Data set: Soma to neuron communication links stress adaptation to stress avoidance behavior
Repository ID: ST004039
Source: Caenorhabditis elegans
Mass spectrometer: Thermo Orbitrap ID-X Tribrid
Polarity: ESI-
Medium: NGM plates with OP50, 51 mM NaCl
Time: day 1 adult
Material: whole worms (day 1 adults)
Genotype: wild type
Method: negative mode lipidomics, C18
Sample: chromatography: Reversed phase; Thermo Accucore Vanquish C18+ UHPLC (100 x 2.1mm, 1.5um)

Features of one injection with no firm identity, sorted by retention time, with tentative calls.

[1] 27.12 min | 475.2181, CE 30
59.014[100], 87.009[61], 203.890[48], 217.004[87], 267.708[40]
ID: Tentative composition C22H35O11-. This ion alone may not settle the call. Some main peaks are unassigned, so the spectrum may be mixed. The spectrum may be mixed.

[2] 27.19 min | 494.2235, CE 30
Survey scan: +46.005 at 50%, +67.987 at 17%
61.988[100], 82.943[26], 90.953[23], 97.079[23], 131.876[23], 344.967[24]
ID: Tentative formulas, best first: C21H36NO12- 0.20.

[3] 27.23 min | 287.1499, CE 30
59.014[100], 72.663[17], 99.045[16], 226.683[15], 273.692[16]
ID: Ion formula C14H23O6-; adduct and structure open. The spectrum may be mixed.
Peak assignments: 59.014 C2H3O2-; 99.045 C5H7O2-

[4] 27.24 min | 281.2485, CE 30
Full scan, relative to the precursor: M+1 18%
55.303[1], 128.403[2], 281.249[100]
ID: Tentative composition C18H33O2-. A better scan would help confirm this.

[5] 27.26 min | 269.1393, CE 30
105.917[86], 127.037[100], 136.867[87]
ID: Tentative composition C14H21O5-. This ion alone may not settle the call. The spectrum may be mixed.

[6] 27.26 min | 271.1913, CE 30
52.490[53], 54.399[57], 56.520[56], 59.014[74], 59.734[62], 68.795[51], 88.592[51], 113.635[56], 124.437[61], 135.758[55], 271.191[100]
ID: Tentative composition C15H27O4-. A better scan would help confirm this. Some main peaks are unassigned, so the spectrum may be mixed. The spectrum may be mixed.

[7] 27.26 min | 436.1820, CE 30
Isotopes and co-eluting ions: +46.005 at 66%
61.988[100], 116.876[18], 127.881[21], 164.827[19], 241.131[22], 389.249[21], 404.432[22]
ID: Tentative formulas, best first: C18H30NO11- 0.24.

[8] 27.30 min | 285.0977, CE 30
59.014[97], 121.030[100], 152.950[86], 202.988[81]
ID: Tentative composition C13H17O7-. The spectrum may be mixed.
Peak assignments: 59.014 C2H3O2-; 121.030 C7H5O2-

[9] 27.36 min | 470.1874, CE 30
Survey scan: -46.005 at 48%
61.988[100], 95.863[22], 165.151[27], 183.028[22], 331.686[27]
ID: Tentative formulas, best first: C19H36NO8S2- 0.12.

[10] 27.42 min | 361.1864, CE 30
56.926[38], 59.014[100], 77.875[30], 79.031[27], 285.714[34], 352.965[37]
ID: Ion formula C17H29O8-; adduct and structure open. A better scan would help confirm this. Some main peaks are unassigned, so the spectrum may be mixed. The spectrum may be mixed.

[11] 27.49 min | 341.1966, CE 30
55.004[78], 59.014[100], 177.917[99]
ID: Tentative composition C18H29O6-. The spectrum may be mixed.

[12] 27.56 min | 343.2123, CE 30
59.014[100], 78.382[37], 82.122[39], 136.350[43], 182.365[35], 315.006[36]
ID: Ion formula C18H31O6-; adduct and structure open. A better scan would help confirm this. Some main peaks are unassigned, so the spectrum may be mixed. The spectrum may be mixed.

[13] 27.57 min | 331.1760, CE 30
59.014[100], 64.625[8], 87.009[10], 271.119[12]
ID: Ion formula C16H27O7-; adduct and structure open. The spectrum may be mixed.
Peak assignments: 59.014 C2H3O2-; 87.009 C3H3O3-; 271.119 C13H19O6- (loss of C3H8O)

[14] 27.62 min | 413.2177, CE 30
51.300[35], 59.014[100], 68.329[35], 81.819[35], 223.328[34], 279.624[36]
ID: Tentative composition C21H33O8-. A better scan would help confirm this. Some main peaks are unassigned, so the spectrum may be mixed. The spectrum may be mixed.

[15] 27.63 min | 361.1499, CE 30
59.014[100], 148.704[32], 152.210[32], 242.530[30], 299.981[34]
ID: Tentative composition C16H25O9-. A better scan would help confirm this. Some main peaks are unassigned, so the spectrum may be mixed. The spectrum may be mixed.

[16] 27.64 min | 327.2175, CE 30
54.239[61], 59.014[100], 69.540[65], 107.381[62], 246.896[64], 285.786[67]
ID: Tentative composition C18H31O5-. This ion alone may not settle the call. Some main peaks are unassigned, so the spectrum may be mixed. The spectrum may be mixed.

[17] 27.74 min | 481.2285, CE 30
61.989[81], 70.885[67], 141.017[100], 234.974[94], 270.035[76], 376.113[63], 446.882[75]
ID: Tentative composition C21H37O12-. This ion alone may not settle the call. Some main peaks are unassigned, so the spectrum may be mixed. The spectrum may be mixed.

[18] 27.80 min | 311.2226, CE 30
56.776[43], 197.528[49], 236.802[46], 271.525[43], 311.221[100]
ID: Tentative composition C18H31O4-. A better scan would help confirm this. Some main peaks are unassigned, so the spectrum may be mixed. The spectrum may be mixed.

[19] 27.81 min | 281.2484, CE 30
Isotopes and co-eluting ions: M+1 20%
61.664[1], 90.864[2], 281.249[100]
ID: Tentative composition C18H33O2-. A better scan would help confirm this.
